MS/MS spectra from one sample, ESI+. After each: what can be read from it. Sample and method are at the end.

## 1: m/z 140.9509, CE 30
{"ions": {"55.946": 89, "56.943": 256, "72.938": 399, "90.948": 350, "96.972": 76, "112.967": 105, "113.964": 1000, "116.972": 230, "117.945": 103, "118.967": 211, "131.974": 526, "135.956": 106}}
Reads as inorganic or metal-containing ion. The spectrum may be mixed. tR 18.2 min.

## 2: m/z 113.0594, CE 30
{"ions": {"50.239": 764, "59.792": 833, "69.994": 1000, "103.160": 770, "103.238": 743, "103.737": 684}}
Tentative composition C6H9O2+. This scan alone may not settle the call. Some main peaks are unassigned, so the spectrum may be mixed. The spectrum may be mixed. tR 18.3 min.

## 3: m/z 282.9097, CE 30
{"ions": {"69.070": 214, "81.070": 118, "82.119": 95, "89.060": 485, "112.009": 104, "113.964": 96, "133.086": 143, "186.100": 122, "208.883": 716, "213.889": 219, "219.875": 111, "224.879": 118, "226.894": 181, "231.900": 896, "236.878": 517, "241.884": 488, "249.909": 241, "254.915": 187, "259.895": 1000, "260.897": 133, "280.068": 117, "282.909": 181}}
Reads as inorganic or metal-containing ion. tR 18.3 min.

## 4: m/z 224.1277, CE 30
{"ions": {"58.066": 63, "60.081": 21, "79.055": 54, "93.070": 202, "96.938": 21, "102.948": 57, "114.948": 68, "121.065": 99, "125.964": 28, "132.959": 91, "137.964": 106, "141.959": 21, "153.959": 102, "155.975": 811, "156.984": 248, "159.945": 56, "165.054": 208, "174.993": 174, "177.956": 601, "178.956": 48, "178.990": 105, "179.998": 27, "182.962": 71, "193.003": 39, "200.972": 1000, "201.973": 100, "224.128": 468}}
Tentative composition C12H18NO3+. This scan alone may not settle the call. Some main peaks are unassigned, so the spectrum may be mixed. The spectrum may be mixed. tR 18.3 min.

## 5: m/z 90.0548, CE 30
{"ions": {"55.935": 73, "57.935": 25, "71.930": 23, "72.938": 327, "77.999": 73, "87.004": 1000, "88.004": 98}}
Ion formula C3H8NO2+; adduct and structure open. Some main peaks are unassigned, so the spectrum may be mixed. The spectrum may be mixed. tR 18.3 min.

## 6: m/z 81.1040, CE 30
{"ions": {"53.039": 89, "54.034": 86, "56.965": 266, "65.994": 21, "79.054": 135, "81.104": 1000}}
Unknown. The spectrum may be mixed. tR 18.3 min.

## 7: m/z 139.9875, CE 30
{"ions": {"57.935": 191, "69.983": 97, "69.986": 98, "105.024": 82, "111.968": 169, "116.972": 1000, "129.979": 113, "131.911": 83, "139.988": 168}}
Reads as inorganic or metal-containing ion. tR 18.3 min.

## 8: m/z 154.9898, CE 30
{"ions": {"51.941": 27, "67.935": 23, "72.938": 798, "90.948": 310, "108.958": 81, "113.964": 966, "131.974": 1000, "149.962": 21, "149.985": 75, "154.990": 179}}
Reads as inorganic or metal-containing ion. tR 18.3 min.

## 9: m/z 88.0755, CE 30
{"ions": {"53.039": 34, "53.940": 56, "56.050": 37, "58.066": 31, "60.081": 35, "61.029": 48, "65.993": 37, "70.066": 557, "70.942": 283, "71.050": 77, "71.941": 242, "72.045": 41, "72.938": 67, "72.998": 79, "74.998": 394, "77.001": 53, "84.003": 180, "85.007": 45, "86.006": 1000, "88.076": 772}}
Tentative composition C4H10NO+. This spectrum alone may not be enough to confirm it. Some main peaks are unassigned, so the spectrum may be mixed. tR 18.3 min.

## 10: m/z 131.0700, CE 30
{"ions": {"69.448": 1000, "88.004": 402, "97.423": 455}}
Tentative composition C6H11O3+. This scan alone may not settle the call. Some main peaks are unassigned, so the spectrum may be mixed. The spectrum may be mixed. tR 18.3 min.

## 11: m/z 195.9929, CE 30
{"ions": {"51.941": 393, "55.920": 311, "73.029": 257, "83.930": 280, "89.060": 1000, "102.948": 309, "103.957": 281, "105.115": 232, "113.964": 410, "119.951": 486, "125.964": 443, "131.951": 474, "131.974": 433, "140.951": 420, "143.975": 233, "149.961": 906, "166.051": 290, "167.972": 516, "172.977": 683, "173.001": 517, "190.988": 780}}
Reads as inorganic or metal-containing ion. tR 18.3 min.

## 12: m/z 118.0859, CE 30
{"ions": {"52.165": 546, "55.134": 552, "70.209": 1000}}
Ion formula C5H12NO2+; adduct and structure open. This scan alone may not settle the call. Some main peaks are unassigned, so the spectrum may be mixed. tR 18.3 min.

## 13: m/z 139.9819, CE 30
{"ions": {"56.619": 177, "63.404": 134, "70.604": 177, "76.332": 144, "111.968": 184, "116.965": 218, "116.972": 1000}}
Reads as inorganic or metal-containing ion. This scan alone may not settle the call. The spectrum may be mixed. tR 18.4 min.

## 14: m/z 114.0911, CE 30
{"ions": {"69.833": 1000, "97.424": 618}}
Tentative composition C6H12NO+. This ion alone may not settle the call. Some main peaks are unassigned, so the spectrum may be mixed. The spectrum may be mixed. tR 18.4 min.

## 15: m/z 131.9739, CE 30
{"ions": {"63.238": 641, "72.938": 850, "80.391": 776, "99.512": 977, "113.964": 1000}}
Reads as inorganic or metal-containing ion. The spectrum may be mixed. tR 18.4 min.

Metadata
Instrument: Thermo Scientific Q Exactive Plus
